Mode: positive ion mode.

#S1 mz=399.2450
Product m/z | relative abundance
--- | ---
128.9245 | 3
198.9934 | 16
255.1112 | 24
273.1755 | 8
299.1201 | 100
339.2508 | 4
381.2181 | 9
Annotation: Ranked ion formulas (unconfirmed): C20H35N2O6+, score 0.15. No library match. Retention 33.7 min.

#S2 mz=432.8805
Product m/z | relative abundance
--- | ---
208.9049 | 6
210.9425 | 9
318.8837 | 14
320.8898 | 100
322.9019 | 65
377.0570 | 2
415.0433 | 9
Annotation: Reads as inorganic or metal-containing ion. Estimated probability 0.65. Retention 37.6 min.

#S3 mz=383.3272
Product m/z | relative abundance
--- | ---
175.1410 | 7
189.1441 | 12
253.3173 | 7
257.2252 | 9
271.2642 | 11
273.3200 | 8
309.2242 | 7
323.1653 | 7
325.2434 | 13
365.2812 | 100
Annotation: Ion formula C27H43O+; adduct and structure open. A better scan would help confirm this. Some main peaks are unassigned, so the spectrum may be mixed. Retention 35.6 min.

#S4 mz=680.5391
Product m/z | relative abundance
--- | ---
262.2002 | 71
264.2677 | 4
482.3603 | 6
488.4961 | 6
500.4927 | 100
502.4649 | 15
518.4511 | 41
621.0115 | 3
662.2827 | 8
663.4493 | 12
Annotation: Ion formula C40H74NO7+; adduct and structure open. A better scan would help confirm this. Retention 36.4 min.

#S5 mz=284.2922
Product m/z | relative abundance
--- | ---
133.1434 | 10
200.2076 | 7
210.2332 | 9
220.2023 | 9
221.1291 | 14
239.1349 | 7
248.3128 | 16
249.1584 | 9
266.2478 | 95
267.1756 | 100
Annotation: Best ion formula, uncertain: C18H38NO+. Some main peaks are unassigned, so the spectrum may be mixed. Retention 37.5 min.

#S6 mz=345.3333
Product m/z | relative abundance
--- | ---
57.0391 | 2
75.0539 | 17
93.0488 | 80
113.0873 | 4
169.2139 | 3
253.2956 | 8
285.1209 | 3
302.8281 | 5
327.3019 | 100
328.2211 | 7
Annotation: Best ion formula, uncertain: C21H45O3+. Some main peaks are unassigned, so the spectrum may be mixed. Retention 36.7 min.

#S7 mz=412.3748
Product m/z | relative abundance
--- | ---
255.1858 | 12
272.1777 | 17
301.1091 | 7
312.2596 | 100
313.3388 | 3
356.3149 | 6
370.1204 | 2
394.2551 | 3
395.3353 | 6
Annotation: Best ion formula, uncertain: C25H50NO3+. A better scan would help confirm this. Some main peaks are unassigned, so the spectrum may be mixed. Retention 35.0 min.

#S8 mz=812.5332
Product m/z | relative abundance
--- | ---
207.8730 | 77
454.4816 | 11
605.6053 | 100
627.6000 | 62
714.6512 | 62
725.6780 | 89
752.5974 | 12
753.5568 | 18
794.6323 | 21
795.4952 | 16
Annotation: Best ion formula, uncertain: C42H80NNaO10P+. Another ion of the same compound would help confirm this. Some main peaks are unassigned, so the spectrum may be mixed. Retention 32.2 min.

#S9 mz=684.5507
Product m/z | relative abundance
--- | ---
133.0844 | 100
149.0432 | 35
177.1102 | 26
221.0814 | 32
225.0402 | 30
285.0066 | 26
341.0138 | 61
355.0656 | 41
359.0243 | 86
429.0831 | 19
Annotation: Reads as siloxane background ion. Estimated probability 0.95. Retention 33.7 min.

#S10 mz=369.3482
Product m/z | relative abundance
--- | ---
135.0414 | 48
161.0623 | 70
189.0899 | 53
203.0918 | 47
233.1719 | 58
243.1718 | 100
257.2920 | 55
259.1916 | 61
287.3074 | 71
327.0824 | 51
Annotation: Ion formula C27H45+; adduct and structure open. A better scan would help confirm this. Some main peaks are unassigned, so the spectrum may be mixed. Retention 35.3 min.

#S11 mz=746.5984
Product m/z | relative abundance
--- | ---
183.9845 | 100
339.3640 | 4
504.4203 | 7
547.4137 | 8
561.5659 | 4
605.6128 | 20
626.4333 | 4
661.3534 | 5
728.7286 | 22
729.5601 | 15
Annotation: Best ion formula, uncertain: C42H85NO7P+. A better scan would help confirm this. Some main peaks are unassigned, so the spectrum may be mixed. Retention 32.1 min.

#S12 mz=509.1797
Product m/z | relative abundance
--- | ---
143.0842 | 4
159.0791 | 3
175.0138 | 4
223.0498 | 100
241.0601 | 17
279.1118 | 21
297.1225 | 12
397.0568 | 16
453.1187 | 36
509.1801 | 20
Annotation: Reads as metal adduct ion. Estimated probability 0.66. Retention 37.8 min.

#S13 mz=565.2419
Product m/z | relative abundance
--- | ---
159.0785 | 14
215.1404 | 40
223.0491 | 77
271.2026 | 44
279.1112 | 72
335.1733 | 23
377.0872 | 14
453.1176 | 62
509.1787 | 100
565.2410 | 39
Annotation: Best ion formula, uncertain: C29H43O7P2+. Estimated probability 0.58. Retention 37.7 min.
Fragment ions: 159.0785 = C11H11O+; 215.1404 = C15H19O+; 223.0491 = C11H12O3P+; 271.2026 = C19H27O+; 279.1112 = C15H20O3P+; 335.1733 = C19H28O3P+; 377.0872 = C15H23O7P2+ loss of C14H20; 453.1176 = C21H27O7P2+ loss of C8H16; 509.1787 = C25H35O7P2+ loss of C4H8; 565.2410 = precursor

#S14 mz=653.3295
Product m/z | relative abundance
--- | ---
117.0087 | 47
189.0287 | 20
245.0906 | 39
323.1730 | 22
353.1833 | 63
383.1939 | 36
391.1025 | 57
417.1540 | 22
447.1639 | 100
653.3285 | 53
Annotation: Best ion formula, uncertain: C34H55O8P2+. Estimated probability 0.57. Retention 36.4 min.
Fragment ions: 189.0287 = C7H10O4P+; 245.0906 = C11H18O4P+; 323.1730 = C18H28O3P+; 353.1833 = C19H30O4P+; 383.1939 = C20H32O5P+; 391.1025 = C16H25O7P2+; 417.1540 = C19H31O6P2+; 447.1639 = C20H33O7P2+; 653.3285 = precursor

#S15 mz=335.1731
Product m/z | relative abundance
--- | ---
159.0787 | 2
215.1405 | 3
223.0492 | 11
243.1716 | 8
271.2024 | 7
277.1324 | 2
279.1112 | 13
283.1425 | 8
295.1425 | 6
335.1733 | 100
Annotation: Losses from the precursor: C4H8 to 279.1112. Ranked ion formulas (unconfirmed): C20H28ClO2+, score 0.21. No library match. Retention 38.0 min.

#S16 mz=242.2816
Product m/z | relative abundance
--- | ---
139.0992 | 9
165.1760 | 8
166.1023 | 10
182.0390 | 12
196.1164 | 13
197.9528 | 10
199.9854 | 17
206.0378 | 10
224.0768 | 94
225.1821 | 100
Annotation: Best ion formula, uncertain: C16H36N+. Some main peaks are unassigned, so the spectrum may be mixed. Retention 32.4 min.

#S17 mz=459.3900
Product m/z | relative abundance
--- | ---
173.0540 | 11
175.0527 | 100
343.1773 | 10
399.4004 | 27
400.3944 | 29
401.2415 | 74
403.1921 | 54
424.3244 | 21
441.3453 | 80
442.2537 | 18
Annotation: Low-mass fragments fit 173.0540 C6H9N2O4+. Formula: undetermined. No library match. Retention 31.7 min.

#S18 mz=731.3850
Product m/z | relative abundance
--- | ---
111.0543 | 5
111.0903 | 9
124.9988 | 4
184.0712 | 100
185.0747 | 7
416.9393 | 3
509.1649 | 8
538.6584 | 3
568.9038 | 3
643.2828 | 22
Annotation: Low-mass fragments fit 111.0903 C6H11N2+, 111.0543 C5H7N2O+. Formula: undetermined. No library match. Retention 38.0 min.

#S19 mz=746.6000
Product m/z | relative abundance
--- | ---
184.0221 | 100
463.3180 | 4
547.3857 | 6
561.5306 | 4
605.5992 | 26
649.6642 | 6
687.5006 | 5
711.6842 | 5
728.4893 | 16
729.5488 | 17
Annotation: Best ion formula, uncertain: C42H85NO7P+. A better scan would help confirm this. Some main peaks are unassigned, so the spectrum may be mixed. Retention 36.0 min.

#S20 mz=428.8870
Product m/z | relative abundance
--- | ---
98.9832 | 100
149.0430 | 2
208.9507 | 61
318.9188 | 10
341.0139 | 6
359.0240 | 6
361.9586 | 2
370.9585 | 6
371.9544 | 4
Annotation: Ion formula C9H16Cl6O4P+; adduct and structure open. Retention 37.0 min.

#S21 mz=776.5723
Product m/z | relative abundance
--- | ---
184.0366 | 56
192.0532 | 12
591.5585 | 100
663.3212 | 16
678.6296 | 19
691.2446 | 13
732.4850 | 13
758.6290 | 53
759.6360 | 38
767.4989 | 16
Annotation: Best ion formula, uncertain: C42H83NO9P+. Retention 33.9 min.

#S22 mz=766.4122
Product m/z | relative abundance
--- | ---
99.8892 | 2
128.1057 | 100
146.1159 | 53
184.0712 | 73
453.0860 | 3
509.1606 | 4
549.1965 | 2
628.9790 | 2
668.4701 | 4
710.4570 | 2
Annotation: Low-mass fragments fit 146.1159 C7H16NO2+, 128.1057 C7H14NO+. Formula: undetermined. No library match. Retention 38.0 min.

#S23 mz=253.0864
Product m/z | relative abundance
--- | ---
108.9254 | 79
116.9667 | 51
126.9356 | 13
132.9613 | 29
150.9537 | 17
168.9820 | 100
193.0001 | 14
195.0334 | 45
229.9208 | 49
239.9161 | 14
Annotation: Formula: undetermined. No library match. Retention 37.0 min.

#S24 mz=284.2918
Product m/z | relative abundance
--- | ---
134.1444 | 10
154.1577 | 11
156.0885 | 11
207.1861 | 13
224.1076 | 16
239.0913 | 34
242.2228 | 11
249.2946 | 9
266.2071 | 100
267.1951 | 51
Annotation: Best ion formula, uncertain: C18H38NO+. Some main peaks are unassigned, so the spectrum may be mixed. Retention 32.5 min.

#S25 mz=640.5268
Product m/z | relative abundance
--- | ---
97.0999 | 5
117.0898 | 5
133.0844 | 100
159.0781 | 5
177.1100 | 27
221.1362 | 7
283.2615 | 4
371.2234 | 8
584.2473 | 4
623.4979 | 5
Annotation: Tentatively CCCCCCCCCCCCCCCCCCOCCOCCOCCOCCOCCOCCOCCOCCO or a related isomer (C34H70O9, [M+NH4]+). Likely class: Organooxygen compounds. Estimated probability 0.65. Retention 34.4 min.
Structure candidates for C34H70O9 [M+NH4]+, most likely first: CCCCCCCCCCCCCCCCCCOCCOCCOCCOCCOCCOCCOCCOCCO: 0.65; other: 0.35
Fragment ions: 97.0999 = C7H13+; 117.0898 = C6H13O2+; 159.0781 = C11H11O+; 371.2234 = C16H35O9+

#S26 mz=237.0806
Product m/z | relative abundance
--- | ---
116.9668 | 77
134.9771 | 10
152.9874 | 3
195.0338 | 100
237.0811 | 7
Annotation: Reads as calcium adduct ion (CaC8H21O3S+). Estimated probability 0.93. Retention 31.5 min.

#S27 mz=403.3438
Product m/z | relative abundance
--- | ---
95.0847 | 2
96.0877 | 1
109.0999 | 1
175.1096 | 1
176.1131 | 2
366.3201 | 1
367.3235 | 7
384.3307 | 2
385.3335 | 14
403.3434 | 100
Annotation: Losses from the precursor: H2O to 385.3335, 2 H2O to 367.3235. Low-mass fragments fit 109.0999 C8H13+, 95.0847 C7H11+. Formula: undetermined. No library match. Retention 31.8 min.

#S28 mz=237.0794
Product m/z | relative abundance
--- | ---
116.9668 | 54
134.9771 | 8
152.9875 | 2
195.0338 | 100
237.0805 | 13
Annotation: Reads as calcium adduct ion (CaC8H21O3S+). Estimated probability 0.93. Retention 33.7 min.

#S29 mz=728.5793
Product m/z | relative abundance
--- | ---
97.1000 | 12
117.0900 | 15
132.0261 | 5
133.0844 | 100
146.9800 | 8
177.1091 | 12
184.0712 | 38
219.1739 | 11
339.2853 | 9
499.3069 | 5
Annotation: Low-mass fragments fit 133.0844 C6H13O3+, 117.0900 C6H13O2+, 97.1000 C7H13+. Often a marker: 133.0844 (polyethylene glycol unit); isomers are possible. Formula: undetermined. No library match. Retention 32.9 min.

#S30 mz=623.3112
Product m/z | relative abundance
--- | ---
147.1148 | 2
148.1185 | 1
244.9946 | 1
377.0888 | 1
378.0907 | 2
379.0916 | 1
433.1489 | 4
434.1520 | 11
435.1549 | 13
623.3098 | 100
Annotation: Best ion formula, uncertain: C33H51O7P2+. The selected precursor is its M+2 isotope peak. Retention 37.7 min.

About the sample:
Source: Homo sapiens
Mass spectrometer: LTQ Orbitrap Velos
Preparation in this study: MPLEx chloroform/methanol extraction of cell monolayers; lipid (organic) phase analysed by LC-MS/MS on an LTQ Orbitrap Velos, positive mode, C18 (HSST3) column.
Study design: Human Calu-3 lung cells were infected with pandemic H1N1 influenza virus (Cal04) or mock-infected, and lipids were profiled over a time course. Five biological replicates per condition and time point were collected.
Sample: extract: MPLEx chloroform/methanol, organic phase (lipids); strain: Calu-3; material: cultured lung cells, lipid extract; treatment: pandemic H1N1 influenza virus (Cal04); time: 12 h; method: lipidomics LC-MS/MS, positive mode, C18 column, LTQ Orbitrap Velos
Dataset: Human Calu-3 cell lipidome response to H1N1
Keywords: omics, lipidomics, H7N9
MassIVE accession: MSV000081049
